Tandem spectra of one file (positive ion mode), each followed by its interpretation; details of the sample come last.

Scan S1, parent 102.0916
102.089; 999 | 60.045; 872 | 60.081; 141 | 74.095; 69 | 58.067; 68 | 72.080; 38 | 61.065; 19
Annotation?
Neutral losses: C2H2O to 60.081, C3H6 to 60.045. By mass alone: 74.095 C4H12N+, 60.081 C3H10N+, 60.045 C2H6NO+. Ranked ion formulas (unconfirmed): C5H12NO+ 0.37. Observed at 0.1 min.

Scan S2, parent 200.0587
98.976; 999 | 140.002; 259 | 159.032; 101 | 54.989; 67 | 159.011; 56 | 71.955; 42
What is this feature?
Probably not a sample metabolite as such: calcium adduct ion, CaC7H14NO3+. Observed at 0.1 min.

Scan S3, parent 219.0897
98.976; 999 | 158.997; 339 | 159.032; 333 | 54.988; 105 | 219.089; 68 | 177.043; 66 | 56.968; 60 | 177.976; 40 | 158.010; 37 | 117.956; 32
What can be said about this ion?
Reads as metal adduct ion. Observed at 0.1 min.

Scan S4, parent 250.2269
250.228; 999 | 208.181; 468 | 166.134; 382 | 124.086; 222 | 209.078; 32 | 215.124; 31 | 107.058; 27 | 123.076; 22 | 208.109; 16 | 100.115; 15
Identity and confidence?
Neutral losses: C3H6 to 208.181. Ranked ion formulas (unconfirmed): C15H28N3+ 0.43. Observed at 0.1 min.

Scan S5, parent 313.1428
149.023; 999 C8H5O3+ | 91.055; 967 C7H7+ | 313.141; 434 precursor | 205.086; 320 C12H13O3+
What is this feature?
[M+H]+ of C19H20O4; probably Benzyl butyl phthalate, CCCCOC(=O)c1ccccc1C(=O)OCc1ccccc1 or a near isomer. Likely class: Benzene and substituted derivatives. Observed at 0.1 min.
Possible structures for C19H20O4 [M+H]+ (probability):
  Benzyl butyl phthalate, CCCCOC(=O)c1ccccc1C(=O)OCc1ccccc1, p=0.45
  other, p=0.55

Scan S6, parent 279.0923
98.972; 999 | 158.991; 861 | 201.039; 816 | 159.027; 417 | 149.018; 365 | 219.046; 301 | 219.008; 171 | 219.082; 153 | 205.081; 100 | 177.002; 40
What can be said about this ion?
Ion formula C18H16OP+; adduct and structure open. A better scan would help confirm this. Much of the strong signal is not assigned to this ion. Observed at 0.2 min.

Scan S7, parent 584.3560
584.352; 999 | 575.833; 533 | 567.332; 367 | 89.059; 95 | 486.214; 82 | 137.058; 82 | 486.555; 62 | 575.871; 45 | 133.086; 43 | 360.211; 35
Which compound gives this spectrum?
Neutral losses: NH3 to 567.332. By mass alone: 89.059 C4H9O2+. Observed at 0.3 min.

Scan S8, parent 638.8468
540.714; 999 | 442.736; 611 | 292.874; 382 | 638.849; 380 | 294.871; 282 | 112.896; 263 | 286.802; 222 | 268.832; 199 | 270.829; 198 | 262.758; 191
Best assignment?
Reads as inorganic or metal-containing ion. Observed at 0.4 min.

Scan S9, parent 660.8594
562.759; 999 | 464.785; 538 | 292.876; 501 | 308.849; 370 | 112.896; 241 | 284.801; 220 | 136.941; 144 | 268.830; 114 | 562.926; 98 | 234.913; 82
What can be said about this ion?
Reads as inorganic or metal-containing ion. A better scan would help confirm this. Observed at 0.4 min.

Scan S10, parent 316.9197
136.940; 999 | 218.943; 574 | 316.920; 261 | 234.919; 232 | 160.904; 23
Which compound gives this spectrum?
Probably not a sample metabolite as such: salt cluster ion, C4H9O8PNaK2+. Observed at 0.4 min.

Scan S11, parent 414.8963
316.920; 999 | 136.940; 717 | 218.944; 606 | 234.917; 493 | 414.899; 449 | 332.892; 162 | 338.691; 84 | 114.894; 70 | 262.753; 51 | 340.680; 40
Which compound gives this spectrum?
Reads as inorganic or metal-containing ion. Observed at 0.4 min.

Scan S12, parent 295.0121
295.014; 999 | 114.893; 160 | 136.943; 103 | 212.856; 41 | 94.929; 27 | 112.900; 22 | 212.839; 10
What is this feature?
Reads as inorganic or metal-containing ion. Observed at 0.4 min.

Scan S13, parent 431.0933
431.095; 999 precursor | 274.099; 236 | 273.091; 226 C19H13O2+ | 257.095; 149 C19H13O+ | 181.063; 69 | 234.917; 40 | 180.057; 39 | 136.940; 32 | 332.895; 30 | 152.059; 22
What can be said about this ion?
[M+H]+ of C25H18O5S; best candidate, uncertain: O=C1C=CC(=C(c2ccc(O)cc2)c2ccccc2S(=O)(=O)Oc2ccccc2)C=C1. Observed at 0.5 min.
Possible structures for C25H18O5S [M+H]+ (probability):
  O=C1C=CC(=C(c2ccc(O)cc2)c2ccccc2S(=O)(=O)Oc2ccccc2)C=C1, p=0.66
  other, p=0.34

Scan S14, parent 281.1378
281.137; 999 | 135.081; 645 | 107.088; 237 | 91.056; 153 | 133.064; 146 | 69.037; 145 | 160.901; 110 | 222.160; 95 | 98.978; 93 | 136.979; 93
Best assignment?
Ion formula probably C15H21O5+. Observed at 0.5 min.

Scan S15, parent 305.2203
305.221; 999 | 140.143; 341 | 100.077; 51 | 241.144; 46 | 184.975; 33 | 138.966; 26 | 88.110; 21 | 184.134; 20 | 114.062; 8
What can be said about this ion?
By mass alone: 140.143 C9H18N+. Ranked ion formulas (unconfirmed): C18H29N2O2+ 0.16. Observed at 0.6 min.

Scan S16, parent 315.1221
149.061; 999 C9H9O2+ | 315.118; 427 | 105.036; 112
Which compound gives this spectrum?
[M+H]+ of C18H18O5; best candidate, uncertain: Diethylene glycol dibenzoate, O=C(OCCOCCOC(=O)c1ccccc1)c1ccccc1. Observed at 0.7 min.
Possible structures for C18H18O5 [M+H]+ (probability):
  Diethylene glycol dibenzoate, O=C(OCCOCCOC(=O)c1ccccc1)c1ccccc1, p=0.65
  other, p=0.35

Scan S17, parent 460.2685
415.211; 999 C24H31O6+ (C2H7N lost) | 460.268; 927 precursor | 119.086; 539 C9H11+ | 135.081; 174 C9H11O+ | 281.138; 126 C15H21O5+ | 397.200; 32 | 107.086; 31 | 133.065; 24 | 295.117; 24
Which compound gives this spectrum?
Ion formula probably C26H38NO6+. Observed at 0.8 min.

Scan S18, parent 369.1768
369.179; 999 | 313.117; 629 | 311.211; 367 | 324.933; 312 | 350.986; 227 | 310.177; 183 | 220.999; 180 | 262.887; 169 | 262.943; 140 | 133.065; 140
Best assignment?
Ion formula probably C21H25N2O4+. A better scan would help confirm this. Observed at 0.9 min.

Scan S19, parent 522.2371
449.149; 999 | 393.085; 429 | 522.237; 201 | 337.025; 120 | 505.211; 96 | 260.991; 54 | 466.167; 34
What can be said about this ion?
Ranked ion formulas (unconfirmed): C23H40NO10S+ 0.15. Observed at 0.9 min.

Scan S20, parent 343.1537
163.076; 999 C10H11O2+ | 105.034; 323 C7H5O+ | 236.852; 132 | 128.952; 78 | 238.927; 53 | 77.040; 30
Annotation?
[M+H]+ of C20H22O5; best candidate, uncertain: Di(propylene glycol) dibenzoate, CC(COCC(C)OC(=O)c1ccccc1)OC(=O)c1ccccc1. Likely class: Benzene and substituted derivatives. Observed at 1.0 min.
Possible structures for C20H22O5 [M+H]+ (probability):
  Di(propylene glycol) dibenzoate, CC(COCC(C)OC(=O)c1ccccc1)OC(=O)c1ccccc1, p=0.68
  2-(2-benzoyloxypropoxy)propyl benzoate, CC(COC(=O)c1ccccc1)OCC(C)OC(=O)c1ccccc1, p=0.09
  3-(3-benzoyloxypropoxy)propyl benzoate, O=C(OCCCOCCCOC(=O)c1ccccc1)c1ccccc1, p=0.08
  2-(1-benzoyloxypropan-2-yloxy)propyl benzoate, CC(COC(=O)c1ccccc1)OC(C)COC(=O)c1ccccc1, p=0.08
  other, p=0.07

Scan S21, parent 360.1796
163.076; 999 C10H11O2+ | 343.154; 372 C20H23O5+ (NH3 lost) | 105.034; 287 C7H5O+ | 360.181; 145 precursor | 214.953; 32 | 77.038; 21
Identity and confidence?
Tentatively Di(propylene glycol) dibenzoate, CC(COCC(C)OC(=O)c1ccccc1)OC(=O)c1ccccc1 or a related isomer (C20H22O5, [M+NH4]+). Observed at 1.0 min.
Possible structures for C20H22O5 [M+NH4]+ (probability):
  Di(propylene glycol) dibenzoate, CC(COCC(C)OC(=O)c1ccccc1)OC(=O)c1ccccc1, p=0.40
  3-(3-benzoyloxypropoxy)propyl benzoate, O=C(OCCCOCCCOC(=O)c1ccccc1)c1ccccc1, p=0.08
  2-(2-benzoyloxypropoxy)propyl benzoate, CC(COC(=O)c1ccccc1)OCC(C)OC(=O)c1ccccc1, p=0.04
  2-(1-benzoyloxypropan-2-yloxy)propyl benzoate, CC(COC(=O)c1ccccc1)OC(C)COC(=O)c1ccccc1, p=0.03
  other, p=0.45

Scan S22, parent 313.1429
149.023; 999 C8H5O3+ | 91.054; 888 C7H7+ | 205.086; 319 C12H13O3+ | 313.141; 316 precursor | 65.044; 76 | 239.072; 60 C15H11O3+ (C4H10O lost) | 121.028; 47 C7H5O2+ | 91.103; 22
What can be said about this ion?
[M+H]+ of C19H20O4; probably Benzyl butyl phthalate, CCCCOC(=O)c1ccccc1C(=O)OCc1ccccc1 or a near isomer. Likely class: Benzene and substituted derivatives. Observed at 1.1 min.
Possible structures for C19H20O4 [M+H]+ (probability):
  Benzyl butyl phthalate, CCCCOC(=O)c1ccccc1C(=O)OCc1ccccc1, p=0.45
  other, p=0.55

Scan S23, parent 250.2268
250.227; 999 precursor | 208.180; 470 C12H22N3+ (C3H6 lost) | 166.134; 449 C9H16N3+ (C6H12 lost) | 124.087; 287 C6H10N3+ | 123.078; 38 | 167.150; 36 | 125.069; 26 | 107.057; 20 | 125.109; 20 C7H13N2+ | 83.068; 18
Best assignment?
Likely formula C15H27N3 ([M+H]+, ion C15H28N3+). Observed at 1.1 min.

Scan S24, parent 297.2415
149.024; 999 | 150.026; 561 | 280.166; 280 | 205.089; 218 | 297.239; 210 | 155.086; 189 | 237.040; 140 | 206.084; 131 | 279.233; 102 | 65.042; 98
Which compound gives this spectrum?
Ion formula probably C18H33O3+. Another ion of the same compound would help confirm this. Observed at 1.2 min.

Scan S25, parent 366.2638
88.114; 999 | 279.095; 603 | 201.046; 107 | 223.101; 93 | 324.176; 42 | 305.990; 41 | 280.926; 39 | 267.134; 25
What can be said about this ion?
Ion formula probably C21H36NO4+. A better scan would help confirm this. Much of the strong signal is not assigned to this ion. Observed at 1.2 min.

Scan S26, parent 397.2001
397.199; 999 precursor | 135.081; 233 C9H11O+ | 207.102; 199 C12H15O3+ | 263.128; 198 C15H19O4+ | 119.087; 119 C9H11+ | 133.065; 112 C9H9O+ | 107.086; 101 C8H11+ | 149.096; 41 C10H13O+ | 145.101; 35 C11H13+ | 199.113; 33 C14H15O+
Best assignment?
Ion formula probably C24H29O5+. Observed at 1.2 min.
Possible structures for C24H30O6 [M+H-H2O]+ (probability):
  Dimethyldibenzylidene sorbitol, Cc1ccc(C2OC3COC(c4ccc(C)c(C)c4)OC3C(C(O)CO)O2)cc1C, p=0.10
  Cc1cc(C)cc(C2OC3COC(c4cc(C)cc(C)c4)OC3C(C(O)CO)O2)c1, p=0.03
  other, p=0.87

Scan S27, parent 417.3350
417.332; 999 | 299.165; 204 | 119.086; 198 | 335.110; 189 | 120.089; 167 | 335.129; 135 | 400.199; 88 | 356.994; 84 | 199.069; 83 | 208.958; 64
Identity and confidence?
By mass alone: 119.086 C9H11+. Observed at 1.2 min.

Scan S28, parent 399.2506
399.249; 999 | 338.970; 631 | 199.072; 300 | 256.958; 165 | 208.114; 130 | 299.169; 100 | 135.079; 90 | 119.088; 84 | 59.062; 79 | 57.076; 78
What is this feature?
Ion formula C18H40O7P+; adduct and structure open. Observed at 1.2 min.

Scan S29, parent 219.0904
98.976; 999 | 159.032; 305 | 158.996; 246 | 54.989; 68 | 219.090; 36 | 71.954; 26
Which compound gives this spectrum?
Reads as metal adduct ion. Observed at 1.3 min.

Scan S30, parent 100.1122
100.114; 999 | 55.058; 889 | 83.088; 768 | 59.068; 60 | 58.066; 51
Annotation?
Ion formula C6H14N+; adduct and structure open. Observed at 1.3 min.

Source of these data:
Species: Homo sapiens
Sample metadata: dose: 1 uM; time: 7 days; material: white adipose tissue; method: positive ion mode
Title: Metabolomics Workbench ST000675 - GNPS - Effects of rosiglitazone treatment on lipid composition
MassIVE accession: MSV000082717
